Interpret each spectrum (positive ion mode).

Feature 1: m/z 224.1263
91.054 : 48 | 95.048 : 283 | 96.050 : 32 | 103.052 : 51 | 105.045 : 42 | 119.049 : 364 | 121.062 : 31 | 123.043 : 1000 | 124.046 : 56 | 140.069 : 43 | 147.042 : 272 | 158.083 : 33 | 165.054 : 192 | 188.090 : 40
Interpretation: [M]+ of C12H18NO3, probably tyrosine betaine, C[N+](C)(C)C(Cc1ccc(O)cc1)C(=O)O. Confidence 0.72. Retention 18 s.
Chance of each structure for C12H18NO3 [M]+: tyrosine betaine, C[N+](C)(C)C(Cc1ccc(O)cc1)C(=O)O, p=0.72; other, p=0.28

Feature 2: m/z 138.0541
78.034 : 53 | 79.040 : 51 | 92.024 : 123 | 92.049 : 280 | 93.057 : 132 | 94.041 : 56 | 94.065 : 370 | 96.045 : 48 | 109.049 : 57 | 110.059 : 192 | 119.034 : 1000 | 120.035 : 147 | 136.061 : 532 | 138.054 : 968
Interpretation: Peaks explained: 110.059 C6H8NO+, 96.045 C5H6NO+, 94.065 C6H8N+, 92.049 C6H6N+, 78.034 C5H4N+. The ion is C7H8NO2+. Retention 19 s.

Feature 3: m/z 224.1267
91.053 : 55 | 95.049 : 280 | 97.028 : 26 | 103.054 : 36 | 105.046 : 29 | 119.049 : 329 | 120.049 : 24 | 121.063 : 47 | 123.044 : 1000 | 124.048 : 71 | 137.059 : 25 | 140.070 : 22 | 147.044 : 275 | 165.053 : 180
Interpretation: Fragment formulas: 123.044 C7H7O2+, 119.049 C8H7O+, 95.049 C6H7O+. [M]+ of C12H18NO3, probably tyrosine betaine, C[N+](C)(C)C(Cc1ccc(O)cc1)C(=O)O. Confidence 0.72. Retention 19 s.
Chance of each structure for C12H18NO3 [M]+: tyrosine betaine, C[N+](C)(C)C(Cc1ccc(O)cc1)C(=O)O, p=0.72; other, p=0.28

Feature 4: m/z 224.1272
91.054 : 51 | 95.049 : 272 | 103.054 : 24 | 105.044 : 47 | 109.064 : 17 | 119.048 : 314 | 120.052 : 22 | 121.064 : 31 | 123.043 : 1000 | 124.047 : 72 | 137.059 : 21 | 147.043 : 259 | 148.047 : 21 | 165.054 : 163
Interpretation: Fragment formulas: 123.043 C7H7O2+, 119.048 C8H7O+. [M]+ of C12H18NO3, probably tyrosine betaine, C[N+](C)(C)C(Cc1ccc(O)cc1)C(=O)O. Confidence 0.72. Retention 20 s.
Chance of each structure for C12H18NO3 [M]+: tyrosine betaine, C[N+](C)(C)C(Cc1ccc(O)cc1)C(=O)O, p=0.72; other, p=0.28

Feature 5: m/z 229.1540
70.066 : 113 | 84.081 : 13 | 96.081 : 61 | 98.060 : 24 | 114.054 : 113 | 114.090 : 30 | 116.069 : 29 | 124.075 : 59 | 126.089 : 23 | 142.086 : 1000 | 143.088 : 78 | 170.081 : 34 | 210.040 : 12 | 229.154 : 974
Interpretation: Fragment formulas: 142.086 C7H12NO2+, 114.054 C5H8NO2+, 96.081 C6H10N+. Tentatively Tmap, CC(C(=O)N1CCCC1C(=O)[O-])[N+](C)(C)C (C11H21N2O3, [M]+). Confidence 0.69. Retention 21 s.
Chance of each structure: Tmap, CC(C(=O)N1CCCC1C(=O)[O-])[N+](C)(C)C as [M]+, p=0.69; C[N+](C)(C)CCC(=O)N1CCCC1C(=O)O as [M]+ (in silico), p=0.03; other, p=0.28

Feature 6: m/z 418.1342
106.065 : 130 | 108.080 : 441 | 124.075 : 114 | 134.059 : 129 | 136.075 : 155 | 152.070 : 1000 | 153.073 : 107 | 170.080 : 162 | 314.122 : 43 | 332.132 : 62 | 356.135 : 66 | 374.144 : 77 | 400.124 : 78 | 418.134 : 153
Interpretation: Peaks explained: 170.080 C8H12NO3+, 152.070 C8H10NO2+, 136.075 C8H10NO+, 108.080 C7H10N+. Likely Cc1ncc(COC2OC(COC(=O)CC(=O)O)C(O)C(O)C2O)c(CO)c1O or a close isomer (C17H23NO11, [M+H]+). Likely class: Pyridines and derivatives. Confidence 0.74. Retention 27 s.
Chance of each structure for C17H23NO11 [M+H]+: Cc1ncc(COC2OC(COC(=O)CC(=O)O)C(O)C(O)C2O)c(CO)c1O, p=0.74; other, p=0.26

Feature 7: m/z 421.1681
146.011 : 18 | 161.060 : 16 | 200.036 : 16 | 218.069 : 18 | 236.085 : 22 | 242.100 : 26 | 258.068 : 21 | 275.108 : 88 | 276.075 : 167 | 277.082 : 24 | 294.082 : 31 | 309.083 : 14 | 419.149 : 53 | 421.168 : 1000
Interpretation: Tentative composition C16H30NaO11+. This scan alone may not settle the call. Retention 37 s.

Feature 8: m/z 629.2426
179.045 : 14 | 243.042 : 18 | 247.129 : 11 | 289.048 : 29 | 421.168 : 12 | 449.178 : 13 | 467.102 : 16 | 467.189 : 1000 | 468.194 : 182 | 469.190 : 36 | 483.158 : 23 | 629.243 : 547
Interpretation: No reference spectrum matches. Formula candidates: C27H42NaO15+ 0.65. The first would be C27H42O15 as [M+Na]+. Precursor loses C6H10O5 to 467.189. Retention 47 s.

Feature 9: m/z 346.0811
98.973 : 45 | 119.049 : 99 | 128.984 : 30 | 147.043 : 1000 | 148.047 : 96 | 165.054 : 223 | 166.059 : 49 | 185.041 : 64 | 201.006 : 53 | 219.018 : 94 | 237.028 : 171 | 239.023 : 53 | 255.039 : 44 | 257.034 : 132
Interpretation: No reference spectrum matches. Formula: undetermined. Retention 118 s.

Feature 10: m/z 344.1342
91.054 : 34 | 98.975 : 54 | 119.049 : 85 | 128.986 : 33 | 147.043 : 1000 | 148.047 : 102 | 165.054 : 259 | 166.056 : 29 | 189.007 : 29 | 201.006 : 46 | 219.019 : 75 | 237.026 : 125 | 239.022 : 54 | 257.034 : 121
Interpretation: Tentative composition C15H22NO8+. This ion alone may not settle the call. Confidence 0.89. Retention 121 s.

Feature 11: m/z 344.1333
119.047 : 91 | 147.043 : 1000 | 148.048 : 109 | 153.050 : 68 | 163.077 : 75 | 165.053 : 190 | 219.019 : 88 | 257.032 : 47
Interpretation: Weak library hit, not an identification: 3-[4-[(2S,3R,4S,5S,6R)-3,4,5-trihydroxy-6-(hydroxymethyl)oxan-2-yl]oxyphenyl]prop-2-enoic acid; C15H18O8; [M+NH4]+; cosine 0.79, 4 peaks. Formula: undetermined. Retention 142 s.

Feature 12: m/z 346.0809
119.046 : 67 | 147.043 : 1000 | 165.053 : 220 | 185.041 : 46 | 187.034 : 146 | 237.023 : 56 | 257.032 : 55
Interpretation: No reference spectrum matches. Formula: undetermined. Retention 150 s.

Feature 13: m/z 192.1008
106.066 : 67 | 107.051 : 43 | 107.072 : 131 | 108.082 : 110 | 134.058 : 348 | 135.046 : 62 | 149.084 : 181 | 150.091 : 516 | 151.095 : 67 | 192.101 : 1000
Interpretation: Tentative composition C11H14NO2+. This scan alone may not settle the call. Retention 164 s.

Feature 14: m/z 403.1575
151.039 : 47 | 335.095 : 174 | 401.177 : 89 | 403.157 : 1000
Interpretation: Tentative composition C16H28NaO10+. This scan alone may not settle the call. Retention 165 s.

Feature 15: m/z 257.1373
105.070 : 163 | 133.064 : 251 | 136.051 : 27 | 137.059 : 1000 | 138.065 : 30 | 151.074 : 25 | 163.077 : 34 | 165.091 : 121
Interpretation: Fragments: 137.059 C8H9O2+, 133.064 C9H9O+. Tentatively 2-[4-(3-Hydroxypropyl)-2-methoxyphenoxy]-1,3-propanediol, COc1cc(CCCO)ccc1OC(CO)CO (C13H20O5, [M+H]+). Likely class: Phenol ethers. Confidence 0.64. Retention 182 s.
Chance of each structure for C13H20O5 [M+H]+: 2-[4-(3-Hydroxypropyl)-2-methoxyphenoxy]-1,3-propanediol, COc1cc(CCCO)ccc1OC(CO)CO, p=0.64; other, p=0.36

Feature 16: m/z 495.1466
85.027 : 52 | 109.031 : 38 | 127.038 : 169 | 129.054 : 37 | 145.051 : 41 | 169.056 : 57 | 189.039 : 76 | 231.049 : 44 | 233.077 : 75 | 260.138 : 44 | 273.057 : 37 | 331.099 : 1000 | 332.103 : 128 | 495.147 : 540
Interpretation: Main product ions: 189.039 C7H9O6+, 127.038 C6H7O3+. Tentative composition C21H28NaO12+. Confidence 0.79. Retention 188 s.

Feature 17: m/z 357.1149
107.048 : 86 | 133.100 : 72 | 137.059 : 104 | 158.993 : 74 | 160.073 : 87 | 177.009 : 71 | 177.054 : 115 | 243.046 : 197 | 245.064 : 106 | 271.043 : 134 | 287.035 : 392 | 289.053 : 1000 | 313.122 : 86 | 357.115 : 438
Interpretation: Fragments: 287.035 C9H12NaO9+, 243.046 C8H12NaO7+, 177.054 C10H9O3+. Ion C14H22NaO9+, likely [M+Na]+ of C14H22O9; structure open. Retention 191 s.

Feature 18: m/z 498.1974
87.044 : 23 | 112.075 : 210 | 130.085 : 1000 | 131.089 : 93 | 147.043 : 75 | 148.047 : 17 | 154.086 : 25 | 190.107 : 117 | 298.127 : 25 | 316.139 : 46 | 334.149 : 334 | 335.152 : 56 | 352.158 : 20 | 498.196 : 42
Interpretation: Fragment formulas: 334.149 C14H24NO8+, 130.085 C6H12NO2+. Ion C23H32NO11+, likely [M+H]+ of C23H31NO11; structure open. Confidence 0.75. Retention 193 s.

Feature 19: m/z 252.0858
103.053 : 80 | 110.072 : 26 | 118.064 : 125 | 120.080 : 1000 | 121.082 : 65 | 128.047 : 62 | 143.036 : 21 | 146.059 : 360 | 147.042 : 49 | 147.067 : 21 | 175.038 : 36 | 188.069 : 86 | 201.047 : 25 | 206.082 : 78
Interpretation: Main product ions: 146.059 C9H8NO+, 120.080 C8H10N+. Tentatively n-carboxyacetyl-d-phenylalanine, O=C(O)CC(=O)NC(Cc1ccccc1)C(=O)O (C12H13NO5, [M+H]+). Confidence 0.52. Retention 195 s.
Chance of each structure for C12H13NO5 [M+H]+: n-carboxyacetyl-d-phenylalanine, O=C(O)CC(=O)NC(Cc1ccccc1)C(=O)O, p=0.52; other, p=0.48

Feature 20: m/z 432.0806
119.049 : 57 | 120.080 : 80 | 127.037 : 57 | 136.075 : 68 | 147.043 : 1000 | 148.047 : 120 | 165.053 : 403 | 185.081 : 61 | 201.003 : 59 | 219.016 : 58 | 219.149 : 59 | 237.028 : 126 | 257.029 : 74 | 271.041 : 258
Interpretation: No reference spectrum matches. Formula candidates: C15H19N3O10P+ 0.48. Small ions: 120.080 C8H10N+. Retention 205 s.

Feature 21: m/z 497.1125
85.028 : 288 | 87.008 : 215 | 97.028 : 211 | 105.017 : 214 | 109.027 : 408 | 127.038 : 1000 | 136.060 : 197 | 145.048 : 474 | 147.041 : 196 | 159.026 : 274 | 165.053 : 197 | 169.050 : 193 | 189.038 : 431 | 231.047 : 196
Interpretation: Tentative composition C18H25O16+. Confidence 0.77. Retention 212 s.

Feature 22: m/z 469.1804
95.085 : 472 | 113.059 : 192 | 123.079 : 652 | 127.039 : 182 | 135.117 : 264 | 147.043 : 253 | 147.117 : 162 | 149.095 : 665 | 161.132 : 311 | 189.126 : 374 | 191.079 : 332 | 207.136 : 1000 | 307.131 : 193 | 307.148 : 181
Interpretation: Tentative composition C21H29N2O10+. This scan alone may not settle the call. Confidence 0.77. Retention 215 s.

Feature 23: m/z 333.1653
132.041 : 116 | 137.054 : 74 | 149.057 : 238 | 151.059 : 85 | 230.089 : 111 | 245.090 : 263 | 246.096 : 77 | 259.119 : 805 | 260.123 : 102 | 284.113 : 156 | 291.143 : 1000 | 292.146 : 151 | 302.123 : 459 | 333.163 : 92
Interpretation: Fragments: 302.123 C14H16N5O3+, 291.143 C14H19N4O3+, 284.113 C14H14N5O2+, 245.090 C13H13N2O3+. Tentative composition C15H21N6O3+. Confidence 0.71. Retention 219 s.

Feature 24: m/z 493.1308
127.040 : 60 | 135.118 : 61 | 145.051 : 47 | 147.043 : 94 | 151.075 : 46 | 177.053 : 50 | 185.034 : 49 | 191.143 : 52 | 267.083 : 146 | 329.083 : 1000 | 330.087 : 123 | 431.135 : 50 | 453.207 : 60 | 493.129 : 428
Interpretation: Tentative composition C23H25O12+. This scan alone may not settle the call. Confidence 0.71. Retention 224 s.

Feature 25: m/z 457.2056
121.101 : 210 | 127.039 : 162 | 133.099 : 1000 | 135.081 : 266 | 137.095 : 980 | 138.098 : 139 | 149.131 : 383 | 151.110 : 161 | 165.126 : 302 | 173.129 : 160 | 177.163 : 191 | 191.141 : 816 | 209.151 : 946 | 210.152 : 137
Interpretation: Assigned ions: 191.141 C13H19O+, 149.131 C11H17+, 137.095 C9H13O+. Ion C22H33O10+, likely [M+H]+ of C22H32O10; structure open. Likely class: Fatty Acyls. Confidence 0.95. Retention 252 s.
Chance of each structure for C22H32O10 [M+H]+: CC1=CC(=O)CC(C)(C)C1C=CC(C)OC1OC(COC(=O)CC(=O)O)C(O)C(O)C1O (in silico), p=0.19; other, p=0.81

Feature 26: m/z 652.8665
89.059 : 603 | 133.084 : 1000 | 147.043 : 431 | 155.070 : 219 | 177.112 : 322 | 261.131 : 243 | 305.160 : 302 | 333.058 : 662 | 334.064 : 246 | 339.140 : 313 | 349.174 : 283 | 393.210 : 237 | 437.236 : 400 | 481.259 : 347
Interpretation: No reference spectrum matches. Formula: undetermined. Small ions: 155.070 C8H11O3+, 89.059 C4H9O2+. Retention 262 s.

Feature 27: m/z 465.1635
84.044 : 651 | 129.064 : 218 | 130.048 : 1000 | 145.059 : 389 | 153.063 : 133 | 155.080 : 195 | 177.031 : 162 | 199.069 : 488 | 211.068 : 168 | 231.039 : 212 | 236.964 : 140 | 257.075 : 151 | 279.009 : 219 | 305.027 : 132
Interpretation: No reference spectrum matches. Formula: undetermined. Small ions: 145.059 C5H9N2O3+, 130.048 C5H8NO3+, 84.044 C4H6NO+. Retention 287 s.

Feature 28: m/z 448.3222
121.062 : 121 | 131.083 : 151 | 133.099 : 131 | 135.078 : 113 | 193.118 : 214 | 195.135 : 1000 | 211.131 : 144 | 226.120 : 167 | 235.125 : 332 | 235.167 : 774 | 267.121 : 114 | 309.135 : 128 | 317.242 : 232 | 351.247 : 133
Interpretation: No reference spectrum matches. Formula: undetermined. Retention 322 s.

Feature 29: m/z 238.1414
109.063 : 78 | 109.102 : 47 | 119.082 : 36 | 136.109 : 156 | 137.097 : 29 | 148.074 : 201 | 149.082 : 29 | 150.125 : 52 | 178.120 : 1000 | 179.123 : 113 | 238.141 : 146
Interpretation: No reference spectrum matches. Formula candidates: C11H21NNaO3+ 0.10. Precursor loses C2H4O2 to 178.120. Retention 329 s.

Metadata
Source given for the study: food metagenome
MS platform: maXis
Method: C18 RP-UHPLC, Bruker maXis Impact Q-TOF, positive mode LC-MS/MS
Extract: ethanol
Material: food and beverage
Data set: Global Foodomics dataset 3500
Keywords: food
Accession: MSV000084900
